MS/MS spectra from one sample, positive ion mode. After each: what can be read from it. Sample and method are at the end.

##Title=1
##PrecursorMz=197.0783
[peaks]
108.021 15% / 109.027 6% / 109.064 4% <C7H9O+ loss of C3H4O3> / 123.042 6% <C7H7O2+ loss of C3H6O2> / 125.059 30% <C7H9O2+ loss of C3H4O2> / 126.062 7% / 135.111 4% / 136.014 6%
137.058 5% <C8H9O2+ loss of C2H4O2> / 138.064 5% / 151.038 100% <C8H7O3+ loss of C2H6O> / 151.074 10% <C9H11O2+ loss of CH2O2> / 151.109 5% / 152.045 14% / 162.041 4% / 163.070 5%
168.077 5% / 175.079 5% / 179.070 59% <C10H11O3+ loss of H2O> / 195.104 5% / 195.137 5% / 197.079 25% <precursor>
$$$$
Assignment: Tentative composition C10H13O4+. This scan alone may not settle the call. Confidence 0.68. Elutes at 2.2 min.

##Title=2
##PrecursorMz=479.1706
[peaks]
97.031 10% / 125.063 9% / 153.055 9% <C8H9O3+> / 155.030 9% / 170.058 12% / 186.086 10% / 251.124 100% <C14H19O4+> / 252.126 23%
263.089 9% <C14H15O5+> / 267.148 12% / 277.128 10% <C12H21O7+> / 281.135 10% <C15H21O5+ loss of C5H10O8> / 282.035 10% / 291.088 9% <C8H19O11+ loss of C12H12O2> / 299.048 9% / 320.140 11%
333.197 9% / 341.126 10% / 361.100 10% <C11H21O13+ loss of C9H10> / 400.142 9% / 439.115 10% / 477.155 14%
$$$$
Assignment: Tentatively Kelampayoside A, COc1cc(OC2OC(COC3OCC(O)(CO)C3O)C(O)C(O)C2O)cc(OC)c1OC or a related isomer (C20H30O13, [M+H]+). This scan alone may not settle the call. Confidence 0.66. Elutes at 2.2 min.
Possible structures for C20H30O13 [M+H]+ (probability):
  Kelampayoside A, COc1cc(OC2OC(COC3OCC(O)(CO)C3O)C(O)C(O)C2O)cc(OC)c1OC: 0.18
  other: 0.82

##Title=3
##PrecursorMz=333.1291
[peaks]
94.039 9% / 105.032 15% <C7H5O+> / 106.039 7% / 107.048 8% <C7H7O+> / 113.059 12% <C6H9O2+> / 122.035 18% / 123.043 14% <C7H7O2+> / 124.051 8%
137.059 69% <C8H9O2+ loss of C10H12O4> / 137.093 10% / 138.062 10% / 149.058 85% <C9H9O2+ loss of C9H12O4> / 150.062 11% / 151.034 11% / 153.052 8% <C8H9O3+ loss of C10H12O3> / 165.069 7% <C13H9+ loss of C5H12O6>
167.069 100% <C9H11O3+ loss of C9H10O3> / 168.071 14% / 181.061 12% / 288.103 13% / 303.096 8% / 333.125 8%
$$$$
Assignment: Tentative composition C18H21O6+. This scan alone may not settle the call. Confidence 0.83. Elutes at 2.2 min.

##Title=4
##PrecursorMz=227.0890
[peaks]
107.046 11% / 109.064 15% <C7H9O+ loss of C4H6O4> / 121.062 12% <C8H9O+ loss of C3H6O4> / 123.078 10% <C8H11O+ loss of C3H4O4> / 135.043 18% <C8H7O2+ loss of C3H8O3> / 135.077 12% / 139.076 13% <C8H11O2+ loss of C3H4O3> / 149.058 19% <C9H9O2+ loss of C2H6O3>
152.047 18% / 153.090 11% <C9H13O2+ loss of C2H2O3> / 163.036 20% / 167.069 100% <C9H11O3+ loss of C2H4O2> / 167.105 11% / 178.062 42% / 179.070 18% <C10H11O3+ loss of CH4O2> / 181.087 28%
194.057 12% / 195.064 47% <C10H11O4+ loss of CH4O> / 196.066 12% / 209.082 85% <C11H13O4+ loss of H2O> / 210.086 21% / 227.089 41% <precursor>
$$$$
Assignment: Tentative composition C11H15O5+. This scan alone may not settle the call. Confidence 0.68. Elutes at 2.3 min.

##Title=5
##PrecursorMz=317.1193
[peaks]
105.032 13% <C7H5O+> / 149.059 100% <C9H9O2+ loss of C5H12O6> / 150.062 10% / 152.042 10% / 167.069 37% <C9H11O3+ loss of C5H10O5> / 185.080 21% <C9H13O4+ loss of C5H8O4> / 194.056 92% / 195.063 20% <C10H11O4+ loss of C4H10O4>
197.080 76% <C10H13O4+ loss of C4H8O4> / 198.086 13% / 209.079 97% <C11H13O4+ loss of C3H8O4> / 210.084 10% / 219.097 16% / 221.078 16% <C12H13O4+ loss of C2H8O4> / 227.090 53% <C11H15O5+ loss of C3H6O3> / 235.094 12% <C13H15O4+ loss of CH6O4>
251.089 32% <C13H15O5+ loss of CH6O3> / 263.090 55% <C14H15O5+ loss of 3 H2O> / 264.100 12% / 265.144 13% / 281.101 48% <C14H17O6+ loss of 2 H2O> / 282.105 11%
$$$$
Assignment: Likely formula C14H20O8 ([M+H]+, ion C14H21O8+). Confidence 0.87. Elutes at 2.3 min.

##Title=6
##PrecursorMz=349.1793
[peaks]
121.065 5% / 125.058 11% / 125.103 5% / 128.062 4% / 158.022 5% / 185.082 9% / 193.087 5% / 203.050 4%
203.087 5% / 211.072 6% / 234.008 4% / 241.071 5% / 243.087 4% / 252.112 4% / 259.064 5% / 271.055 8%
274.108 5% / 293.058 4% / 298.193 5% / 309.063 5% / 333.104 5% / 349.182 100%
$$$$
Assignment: Tentative composition C14H30NaO8+. Another ion of the same compound would help confirm this. Elutes at 2.3 min.

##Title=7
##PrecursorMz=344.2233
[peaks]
105.032 22% <C7H5O+> / 106.034 7% / 125.059 12% <C7H9O2+> / 133.086 31% / 153.088 5% / 163.075 100% <C10H11O2+ loss of C11H19NO> / 164.078 16% / 165.085 9%
177.114 17% / 181.996 5% / 185.082 6% / 198.120 8% / 205.035 5% / 221.131 8% / 239.146 8% / 257.977 6%
275.090 5% / 283.174 12% / 309.193 5% / 327.198 64% / 328.202 6% / 329.202 6%
$$$$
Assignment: Tentative composition C21H30NO3+. Confidence 0.57. Elutes at 2.3 min.

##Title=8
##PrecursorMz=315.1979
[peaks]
105.033 66% <C7H5O+> / 105.069 9% <C8H9+> / 149.058 100% <C9H9O2+ loss of C11H18O> / 150.059 20% / 152.044 11% / 155.107 9% <C9H15O2+ loss of C11H12O> / 169.065 9% <C12H9O+ loss of C8H18O2> / 175.101 9%
177.055 8% <C10H9O3+ loss of C10H18> / 183.089 11% / 204.054 9% / 213.075 10% / 214.081 8% / 229.129 9% / 237.117 10% / 241.079 8%
245.063 8% / 267.145 8% / 281.103 20% / 295.084 8% / 296.907 10% / 299.086 13%
$$$$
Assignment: Tentative composition C20H27O3+. Confidence 0.86. Elutes at 2.3 min.
Possible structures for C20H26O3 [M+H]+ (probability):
  Estradiol acetate, CC(=O)Oc1ccc2c(c1)CCC1C2CCC2(C)C(O)CCC12: 0.16
  other: 0.84

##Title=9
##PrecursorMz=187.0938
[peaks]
93.070 7% <C7H9+ loss of C2H6O4> / 95.045 6% / 95.085 18% <C7H11+ loss of C2H4O4> / 96.088 10% / 105.069 15% <C8H9+ loss of CH6O4> / 123.079 100% <C8H11O+ loss of CH2O2 + H2O> / 124.082 18% / 125.061 5% <C7H9O2+ loss of C2H6O2>
125.094 5% <C8H13O+ loss of CH2O3> / 135.080 7% / 139.072 5% / 141.091 12% <C8H13O2+ loss of CH2O2> / 142.096 10% / 149.093 6% / 151.076 41% <C9H11O2+ loss of 2 H2O> / 152.078 8%
165.087 10% / 167.073 8% / 167.107 13% / 169.084 20% <C9H13O3+ loss of H2O> / 185.082 10% / 187.094 18% <precursor>
$$$$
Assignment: Tentative composition C9H15O4+. Confidence 0.57. Elutes at 2.4 min.

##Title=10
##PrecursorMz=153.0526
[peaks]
84.938 8% / 93.033 20% <C6H5O+ loss of C2H4O2> / 95.048 10% <C6H7O+ loss of C2H2O2> / 98.071 8% / 106.070 7% / 109.025 6% / 109.061 8% / 110.036 19%
111.044 10% <C6H7O2+ loss of C2H2O> / 111.083 6% / 112.085 7% / 114.015 7% / 122.051 8% / 123.082 11% / 125.058 100% <C7H9O2+ loss of CO> / 125.096 12%
126.061 14% / 127.065 6% / 133.060 6% / 135.081 6% / 140.037 8% / 153.054 95% <precursor>
$$$$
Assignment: Tentative composition C8H9O3+. Confidence 0.68. Elutes at 2.4 min.

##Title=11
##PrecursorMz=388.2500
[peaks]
107.043 7% / 133.084 59% <C6H13O3+> / 134.085 12% / 138.982 8% / 142.121 7% / 177.110 21% <C8H17O4+> / 179.130 7% / 201.069 7%
207.141 12% / 208.012 7% / 209.078 19% <C11H13O4+ loss of C5H25NO5> / 209.154 12% <C13H21O2+ loss of C3H17NO7> / 221.135 10% / 265.160 10% / 275.090 8% / 293.995 7%
313.071 7% / 327.202 8% <C14H31O8+ loss of C2H7NO> / 369.134 7% / 371.226 100% <C16H35O9+ loss of NH3> / 372.233 27% / 374.232 8%
$$$$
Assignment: Tentatively Octaethylene glycol, OCCOCCOCCOCCOCCOCCOCCOCCO (C16H34O9, [M+NH4]+). This scan alone may not settle the call. Confidence 0.66. Elutes at 2.4 min.
Possible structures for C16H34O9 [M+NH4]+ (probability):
  Octaethylene glycol, OCCOCCOCCOCCOCCOCCOCCOCCO: 0.66
  other: 0.34

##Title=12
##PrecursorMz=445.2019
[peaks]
105.069 2% / 111.042 3% / 117.067 2% / 119.084 2% / 127.037 2% / 129.068 2% / 141.066 2% / 145.050 2%
147.079 2% / 159.115 2% / 173.093 2% / 193.086 2% / 199.112 2% / 217.121 3% / 219.132 2% / 235.130 3%
247.132 17% <C15H19O3+ loss of C6H14O7> / 248.136 4% / 265.142 100% <C15H21O4+ loss of C6H12O6> / 266.146 13% / 267.146 4% / 443.263 2%
$$$$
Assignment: Tentatively dihydrophaseic acid 4-O-glucoside, CC(C=CC1(O)C2(C)COC1(C)CC(OC1OC(CO)C(O)C(O)C1O)C2)=CC(=O)O or a related isomer (C21H32O10, [M+H]+). Confidence 0.69. Elutes at 2.5 min.
Possible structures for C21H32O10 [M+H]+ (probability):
  dihydrophaseic acid 4-O-glucoside, CC(C=CC1(O)C2(C)COC1(C)CC(OC1OC(CO)C(O)C(O)C1O)C2)=CC(=O)O: 0.69
  CC1C2(OC3OC(CO)C(O)C(O)C3O)CC34CC(=O)OC3(CC(O)C4C)C1(C)CO2: 0.09
  other: 0.22

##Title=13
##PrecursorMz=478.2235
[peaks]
107.048 28% <C7H7O+> / 115.038 46% <C5H7O3+> / 133.049 100% <C5H9O4+> / 149.060 20% <C9H9O2+> / 149.094 34% <C10H13O+> / 150.073 34% / 173.061 13% / 191.105 21% <C12H15O2+>
209.115 21% <C12H17O3+> / 215.103 18% / 223.066 15% / 241.066 17% / 245.115 20% <C15H17O3+> / 250.077 24% / 251.120 13% / 259.079 17% <C11H15O7+>
263.129 30% / 275.125 19% / 277.087 14% <C11H17O8+> / 295.101 34% <C11H19O9+ loss of C10H17NO2> / 329.160 15% <C16H25O7+ loss of C5H11NO4> / 337.103 27%
$$$$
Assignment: [M+NH4]+ of C21H32O11; probably CC(CCc1ccc(O)cc1)OC1OC(COC2OCC(O)(CO)C2O)C(O)C(O)C1O or a near isomer. Confidence 0.84. Elutes at 2.5 min.
Possible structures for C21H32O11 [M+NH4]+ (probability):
  CC(CCc1ccc(O)cc1)OC1OC(COC2OCC(O)(CO)C2O)C(O)C(O)C1O: 0.39
  CC(CCc1ccc(O)cc1)OC1OC(COC2OC(CO)C(O)C2O)C(O)C(O)C1O: 0.04
  CC(CCc1ccc(O)cc1)OC1OC(COC2OCC(O)C(O)C2O)C(O)C(O)C1O: 0.03
  other: 0.54

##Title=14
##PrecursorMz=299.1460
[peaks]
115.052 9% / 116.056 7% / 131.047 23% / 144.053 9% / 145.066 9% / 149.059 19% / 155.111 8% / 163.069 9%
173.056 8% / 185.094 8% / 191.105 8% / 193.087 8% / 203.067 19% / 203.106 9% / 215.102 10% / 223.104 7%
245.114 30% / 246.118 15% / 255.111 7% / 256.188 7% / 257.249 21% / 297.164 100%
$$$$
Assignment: Tentative composition C15H23O6+. This scan alone may not settle the call. Some main peaks are unassigned, so the spectrum may be mixed. Elutes at 2.5 min.

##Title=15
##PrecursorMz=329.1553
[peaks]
105.032 37% <C7H5O+> / 107.049 31% <C7H7O+> / 115.081 9% / 123.048 9% / 149.058 100% <C9H9O2+ loss of C7H16O5> / 149.095 18% <C10H13O+ loss of C6H12O6> / 155.068 9% <C8H11O3+ loss of C8H14O4> / 162.065 10%
167.037 11% / 173.061 14% / 187.109 9% <C13H15O+ loss of C3H10O6> / 203.064 10% / 210.099 9% / 215.068 12% <C13H11O3+ loss of C3H14O4> / 233.077 14% / 233.113 10% <C14H17O3+ loss of C2H8O4>
241.141 12% <C13H21O4+ loss of C3H4O3> / 245.122 12% / 293.181 11% / 295.996 10% / 298.091 10% / 327.179 15%
$$$$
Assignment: Likely formula C16H24O7 ([M+H]+, ion C16H25O7+). This scan alone may not settle the call. Confidence 0.70. Elutes at 2.5 min.
Possible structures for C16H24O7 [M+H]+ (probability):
  CC(O)CCc1ccc(OC2OC(CO)C(O)C(O)C2O)cc1: 0.10
  other: 0.90

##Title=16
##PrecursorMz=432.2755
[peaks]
133.084 36% <C6H13O3+> / 137.064 9% / 150.065 8% / 151.035 7% / 175.095 9% <C8H15O4+> / 177.110 34% <C8H17O4+> / 191.103 7% / 200.039 8% <C4H10NO8+>
214.147 7% / 221.132 17% <C17H17+> / 225.118 8% / 255.025 8% / 261.104 8% / 271.090 10% / 303.089 11% / 331.070 8%
371.230 11% / 413.111 9% / 415.250 100% <C18H39O10+ loss of NH3> / 416.255 27% / 429.205 8% / 432.281 24% <precursor>
$$$$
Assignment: Tentatively Nonaethylene glycol, OCCOCCOCCOCCOCCOCCOCCOCCOCCO (C18H38O10, [M+NH4]+). This scan alone may not settle the call. Confidence 0.60. Elutes at 2.5 min.
Possible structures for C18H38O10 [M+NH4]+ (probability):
  Nonaethylene glycol, OCCOCCOCCOCCOCCOCCOCCOCCOCCO: 0.60
  other: 0.40

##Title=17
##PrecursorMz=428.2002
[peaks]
97.103 3% / 98.980 3% / 104.106 10% <C5H14NO+> / 117.056 3% / 125.004 5% / 169.091 3% / 177.113 4% <C8H17O4+> / 181.059 3%
184.071 18% <C5H15NO4P+> / 210.117 3% / 211.132 4% <C12H19O3+> / 216.145 3% / 249.157 3% / 251.130 3% / 254.092 3% / 257.058 3%
267.119 4% <C14H19O5+ loss of C3H16NO4P> / 306.159 3% / 337.096 2% / 410.189 4% <C17H33NO8P+ loss of H2O> / 426.222 2% / 428.203 100% <precursor>
$$$$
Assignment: A weak lead: LPC 9:1;O2, C17H34NO9P, [M+H]+. This scan alone may not settle the call. Confidence 0.69. Elutes at 2.6 min.

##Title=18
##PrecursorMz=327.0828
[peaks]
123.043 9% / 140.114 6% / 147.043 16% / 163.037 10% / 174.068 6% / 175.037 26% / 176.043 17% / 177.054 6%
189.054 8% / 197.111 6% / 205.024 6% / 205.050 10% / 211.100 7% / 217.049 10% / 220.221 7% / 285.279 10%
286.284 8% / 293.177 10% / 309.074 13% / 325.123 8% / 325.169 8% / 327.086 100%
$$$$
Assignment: Tentative composition C18H15O6+. This scan alone may not settle the call. Elutes at 2.6 min.

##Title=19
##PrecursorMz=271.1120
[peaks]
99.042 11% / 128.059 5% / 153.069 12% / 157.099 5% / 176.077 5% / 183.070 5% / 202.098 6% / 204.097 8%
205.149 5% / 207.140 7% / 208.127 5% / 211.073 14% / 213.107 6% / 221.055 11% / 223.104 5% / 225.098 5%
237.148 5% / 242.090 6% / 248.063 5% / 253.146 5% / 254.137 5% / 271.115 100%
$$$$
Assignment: Tentative composition C11H20NaO6+. Another ion of the same compound would help confirm this. Elutes at 2.6 min.

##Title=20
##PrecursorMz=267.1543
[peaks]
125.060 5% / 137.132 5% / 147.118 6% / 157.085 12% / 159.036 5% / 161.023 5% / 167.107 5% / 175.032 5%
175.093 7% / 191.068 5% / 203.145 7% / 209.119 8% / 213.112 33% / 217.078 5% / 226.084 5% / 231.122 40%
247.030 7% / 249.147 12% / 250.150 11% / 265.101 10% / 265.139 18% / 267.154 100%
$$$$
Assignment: Tentative composition C13H24NaO4+. This scan alone may not settle the call. Elutes at 2.6 min.

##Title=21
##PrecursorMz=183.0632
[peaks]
95.049 50% <C6H7O+ loss of C3H4O3> / 97.066 11% <C6H9O+ loss of C3H2O3> / 99.082 12% / 110.031 24% / 111.042 21% <C6H7O2+ loss of C3H4O2> / 123.043 90% <C7H7O2+ loss of C2H4O2> / 124.049 21% / 125.060 52% <C7H9O2+ loss of C2H2O2>
127.039 23% <C6H7O3+ loss of C3H4O> / 139.041 13% / 140.047 23% / 141.045 14% / 153.053 100% <C8H9O3+ loss of CH2O> / 154.059 36% / 155.033 18% <C7H7O4+ loss of C2H4> / 155.069 81% <C8H11O3+ loss of CO>
156.049 12% / 156.070 15% / 170.057 85% / 171.059 19% / 181.049 27% / 183.064 31% <precursor>
$$$$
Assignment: Tentative composition C9H11O4+. This scan alone may not settle the call. Confidence 0.77. Elutes at 2.6 min.
Possible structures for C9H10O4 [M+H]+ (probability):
  Syringaldehyde, COc1cc(C=O)cc(OC)c1O: 0.32
  other: 0.68

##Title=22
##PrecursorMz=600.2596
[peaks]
131.084 2% / 143.084 2% / 159.079 3% / 161.098 2% / 173.060 2% / 187.075 6% <C12H11O2+> / 188.076 2% / 189.090 4%
193.085 2% / 199.072 2% / 204.078 6% <C15H10N+> / 205.084 2% / 206.089 2% / 216.077 3% / 231.104 4% / 233.113 3%
249.111 100% <C14H17O4+> / 250.114 13% / 251.126 8% <C14H19O4+> / 267.122 53% <C14H19O5+> / 268.125 6% / 269.125 2%
$$$$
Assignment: Tentatively Lyoniresinol 9'-glucoside, COc1cc(C2c3c(cc(OC)c(O)c3OC)CC(CO)C2COC2OC(CO)C(O)C(O)C2O)cc(OC)c1O or a related isomer (C28H38O13, [M+NH4]+). Confidence 0.56. Elutes at 2.7 min.
Possible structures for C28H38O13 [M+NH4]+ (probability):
  Lyoniresinol 9'-glucoside, COc1cc(C2c3c(cc(OC)c(O)c3OC)CC(CO)C2COC2OC(CO)C(O)C(O)C2O)cc(OC)c1O: 0.56
  Lyoniresinol 9-glucoside, COc1cc(C2c3c(cc(OC)c(O)c3OC)CC(COC3OC(CO)C(O)C(O)C3O)C2CO)cc(OC)c1O: 0.17
  other: 0.27

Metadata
Organism: Homo sapiens
Acquired on: maXis
Material: skin swab
Title: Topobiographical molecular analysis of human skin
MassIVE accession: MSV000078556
